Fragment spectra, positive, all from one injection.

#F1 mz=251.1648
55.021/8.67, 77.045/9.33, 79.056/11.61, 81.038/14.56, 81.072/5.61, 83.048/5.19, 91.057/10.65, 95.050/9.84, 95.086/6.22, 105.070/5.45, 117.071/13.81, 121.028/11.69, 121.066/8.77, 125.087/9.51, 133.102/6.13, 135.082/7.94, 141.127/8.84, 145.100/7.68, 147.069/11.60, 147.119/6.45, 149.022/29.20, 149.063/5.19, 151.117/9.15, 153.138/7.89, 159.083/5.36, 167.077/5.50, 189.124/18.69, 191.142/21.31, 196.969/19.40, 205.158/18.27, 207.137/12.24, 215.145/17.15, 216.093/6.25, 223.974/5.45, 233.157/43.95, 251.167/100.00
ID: Mass differences fit 2 H2O to 215.145. Low-mass fragments fit 133.102 C10H13+, 117.071 C9H9+, 105.070 C8H9+, 95.086 C7H11+, 95.050 C6H7O+. Retention 1.0 min.

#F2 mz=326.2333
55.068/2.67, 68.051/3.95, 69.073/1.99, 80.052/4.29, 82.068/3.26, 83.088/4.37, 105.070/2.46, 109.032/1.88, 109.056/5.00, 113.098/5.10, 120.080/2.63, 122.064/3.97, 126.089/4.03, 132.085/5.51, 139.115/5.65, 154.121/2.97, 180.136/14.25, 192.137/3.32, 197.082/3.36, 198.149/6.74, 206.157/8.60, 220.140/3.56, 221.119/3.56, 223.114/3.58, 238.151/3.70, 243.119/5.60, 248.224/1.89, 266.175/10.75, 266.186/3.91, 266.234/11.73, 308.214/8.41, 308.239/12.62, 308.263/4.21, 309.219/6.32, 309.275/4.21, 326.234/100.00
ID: Tentative composition C18H32NO4+. This scan alone may not settle the call. Retention 1.0 min.

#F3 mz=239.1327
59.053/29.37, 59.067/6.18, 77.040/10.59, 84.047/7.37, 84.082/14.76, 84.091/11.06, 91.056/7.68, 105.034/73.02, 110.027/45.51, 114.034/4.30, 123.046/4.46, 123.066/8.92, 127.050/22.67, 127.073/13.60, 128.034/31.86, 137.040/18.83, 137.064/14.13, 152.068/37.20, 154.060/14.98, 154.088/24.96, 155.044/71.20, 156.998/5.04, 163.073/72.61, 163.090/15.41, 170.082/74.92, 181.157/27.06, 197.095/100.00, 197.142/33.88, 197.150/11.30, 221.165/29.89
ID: Not annotated. Retention 1.0 min.

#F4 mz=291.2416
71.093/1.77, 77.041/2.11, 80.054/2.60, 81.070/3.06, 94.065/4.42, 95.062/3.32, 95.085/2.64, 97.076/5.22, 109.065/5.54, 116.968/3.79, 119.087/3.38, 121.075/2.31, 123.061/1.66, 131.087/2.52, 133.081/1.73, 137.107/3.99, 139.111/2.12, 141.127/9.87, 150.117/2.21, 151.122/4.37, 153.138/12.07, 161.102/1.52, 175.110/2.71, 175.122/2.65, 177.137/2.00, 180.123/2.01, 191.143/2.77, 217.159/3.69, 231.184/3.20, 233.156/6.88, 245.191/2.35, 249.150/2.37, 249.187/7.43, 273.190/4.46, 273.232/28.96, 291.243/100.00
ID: Mass differences fit H2O to 273.232. Low-mass fragments fit 137.107 C8H13N2+, 109.065 C7H9O+, 97.076 C5H9N2+, 94.065 C6H8N+, 81.070 C6H9+. Retention 1.1 min.

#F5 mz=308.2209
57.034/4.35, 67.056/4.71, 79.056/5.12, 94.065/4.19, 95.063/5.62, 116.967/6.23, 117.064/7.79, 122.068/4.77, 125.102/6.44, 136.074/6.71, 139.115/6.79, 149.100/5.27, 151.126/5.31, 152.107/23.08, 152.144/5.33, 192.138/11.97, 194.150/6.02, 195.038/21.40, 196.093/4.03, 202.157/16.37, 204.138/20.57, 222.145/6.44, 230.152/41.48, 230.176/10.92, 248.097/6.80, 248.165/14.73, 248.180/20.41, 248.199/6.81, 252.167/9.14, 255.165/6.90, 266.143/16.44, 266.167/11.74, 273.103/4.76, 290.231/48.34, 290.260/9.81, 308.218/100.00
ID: Mass differences fit C6H6 to 230.176. Low-mass fragments fit 152.144 C10H18N+, 94.065 C6H8N+, 57.034 C3H5O+. Retention 1.0 min.

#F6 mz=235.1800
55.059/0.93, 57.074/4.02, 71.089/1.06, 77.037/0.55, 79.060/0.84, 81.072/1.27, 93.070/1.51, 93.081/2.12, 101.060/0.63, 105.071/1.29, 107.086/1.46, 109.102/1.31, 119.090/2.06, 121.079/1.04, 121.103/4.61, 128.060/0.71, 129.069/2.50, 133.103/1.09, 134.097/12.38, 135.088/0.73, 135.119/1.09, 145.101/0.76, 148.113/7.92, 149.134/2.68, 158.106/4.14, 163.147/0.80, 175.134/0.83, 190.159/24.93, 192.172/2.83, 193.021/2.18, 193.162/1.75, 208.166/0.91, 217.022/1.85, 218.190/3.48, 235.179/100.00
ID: Mass differences fit CH3NO to 190.159. Low-mass fragments fit 148.113 C10H14N+, 134.097 C9H12N+, 109.102 C8H13+, 107.086 C8H11+, 105.071 C8H9+, 93.070 C7H9+. Candidate ion formulas, none certain: C14H23N2O+, score 0.30. Retention 1.0 min.

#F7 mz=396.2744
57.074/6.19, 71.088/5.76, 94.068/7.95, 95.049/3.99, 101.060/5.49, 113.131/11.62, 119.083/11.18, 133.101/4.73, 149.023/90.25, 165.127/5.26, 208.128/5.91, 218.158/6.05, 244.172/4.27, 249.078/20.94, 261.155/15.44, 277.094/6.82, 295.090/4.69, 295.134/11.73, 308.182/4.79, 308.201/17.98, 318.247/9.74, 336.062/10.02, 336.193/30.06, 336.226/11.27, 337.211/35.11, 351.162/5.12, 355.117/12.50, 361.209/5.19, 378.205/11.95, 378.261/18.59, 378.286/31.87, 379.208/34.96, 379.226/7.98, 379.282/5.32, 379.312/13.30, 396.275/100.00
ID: Composition C22H38NO5+; not identified further. Retention 1.0 min.

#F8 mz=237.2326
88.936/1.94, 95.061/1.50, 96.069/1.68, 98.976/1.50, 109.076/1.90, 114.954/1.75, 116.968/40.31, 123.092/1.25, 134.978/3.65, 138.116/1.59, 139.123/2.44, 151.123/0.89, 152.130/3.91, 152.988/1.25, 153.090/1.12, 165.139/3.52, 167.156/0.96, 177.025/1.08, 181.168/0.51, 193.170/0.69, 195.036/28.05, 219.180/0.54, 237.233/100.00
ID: Low-mass fragments fit 165.139 C10H17N2+, 139.123 C8H15N2+. Retention 1.1 min.

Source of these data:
Study organism: Homo sapiens/Rattus norvegicus
Study design: Plasma from obese breast cancer survivors in a clinical weight loss study (low carbohydrate or low fat diet) was profiled by LC-MS, alongside rat plasma and mammary fat pad tissue from a parallel weight loss model.
Method: QTOF positive mode
Data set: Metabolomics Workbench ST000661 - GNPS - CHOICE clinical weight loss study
